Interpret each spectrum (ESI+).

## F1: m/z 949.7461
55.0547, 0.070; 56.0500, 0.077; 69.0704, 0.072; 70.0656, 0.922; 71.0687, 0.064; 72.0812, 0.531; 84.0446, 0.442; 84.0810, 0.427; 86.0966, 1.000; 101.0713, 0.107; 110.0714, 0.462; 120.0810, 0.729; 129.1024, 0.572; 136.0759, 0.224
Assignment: Small ions: 136.0759 C8H10NO+, 120.0810 C8H10N+, 110.0714 C5H8N3+, 101.0713 C4H9N2O+, 86.0966 C5H12N+, 84.0810 C5H10N+, 84.0446 C4H6NO+, 72.0812 C4H10N+, 70.0656 C4H8N+, 69.0704 C5H9+, 56.0500 C3H6N+, 55.0547 C4H7+. Commonly read as 136.0759 (tyrosine immonium), 120.0810 (phenylalanine immonium), 110.0714 (histidine immonium), though other structures fit. Elutes at 258 s.

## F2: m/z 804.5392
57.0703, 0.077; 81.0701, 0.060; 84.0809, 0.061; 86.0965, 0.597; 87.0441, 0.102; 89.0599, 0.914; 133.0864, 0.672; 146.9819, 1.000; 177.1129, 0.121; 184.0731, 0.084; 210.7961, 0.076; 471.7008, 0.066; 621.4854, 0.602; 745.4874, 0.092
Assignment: Small ions: 133.0864 C6H13O3+, 89.0599 C4H9O2+, 87.0441 C4H7O2+, 86.0965 C5H12N+, 84.0809 C5H10N+, 81.0701 C6H9+, 57.0703 C4H9+. Commonly read as 133.0864 (polyethylene glycol unit), 89.0599 (polyethylene glycol unit), though other structures fit. Elutes at 453 s.

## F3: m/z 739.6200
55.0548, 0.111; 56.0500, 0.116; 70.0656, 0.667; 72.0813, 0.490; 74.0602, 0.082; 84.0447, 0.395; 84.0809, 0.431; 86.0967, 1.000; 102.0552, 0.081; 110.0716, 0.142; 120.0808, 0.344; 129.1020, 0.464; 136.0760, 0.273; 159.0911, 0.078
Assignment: Small ions: 136.0760 C8H10NO+, 120.0808 C8H10N+, 110.0716 C5H8N3+, 102.0552 C4H8NO2+, 86.0967 C5H12N+, 84.0809 C5H10N+, 84.0447 C4H6NO+, 74.0602 C3H8NO+, 72.0813 C4H10N+, 70.0656 C4H8N+, 56.0500 C3H6N+, 55.0548 C4H7+. Commonly read as 136.0760 (tyrosine immonium), 120.0808 (phenylalanine immonium), 86.0967 (leucine or isoleucine immonium), though other structures fit. Elutes at 315 s.

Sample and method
Sample origin: Mus musculus
MS platform: Q Exactive
Preparation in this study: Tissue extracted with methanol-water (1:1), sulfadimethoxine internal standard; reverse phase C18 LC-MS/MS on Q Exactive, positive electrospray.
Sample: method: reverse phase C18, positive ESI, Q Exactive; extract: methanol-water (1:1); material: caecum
Title: ABX 3D Mouse Plates 1-16
MassIVE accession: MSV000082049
